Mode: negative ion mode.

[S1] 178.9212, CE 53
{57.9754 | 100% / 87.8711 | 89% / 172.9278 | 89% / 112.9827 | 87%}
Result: Reads as inorganic or metal-containing ion. Estimated probability 0.65. The spectrum may be mixed. Retention time: 19.4 min.

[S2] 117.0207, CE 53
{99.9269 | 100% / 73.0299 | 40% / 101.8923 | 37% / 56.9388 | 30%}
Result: Reads as inorganic or metal-containing ion. Estimated probability 0.65. The spectrum may be mixed. Retention time: 19.5 min.

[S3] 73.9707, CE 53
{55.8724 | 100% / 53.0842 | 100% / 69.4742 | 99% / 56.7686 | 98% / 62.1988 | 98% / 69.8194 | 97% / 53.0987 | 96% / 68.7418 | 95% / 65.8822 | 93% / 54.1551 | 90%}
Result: Reads as inorganic or metal-containing ion. Estimated probability 0.65. Retention time: 19.9 min.

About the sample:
Species: Rattus norvegicus
Acquired on: Thermo Q Exactive Orbitrap
Run details: health: control (group housed); treatment: fluoxetine; material: serum; time: 3 weeks treatment; dose: 15 mg/kg/day; group: Control
Study: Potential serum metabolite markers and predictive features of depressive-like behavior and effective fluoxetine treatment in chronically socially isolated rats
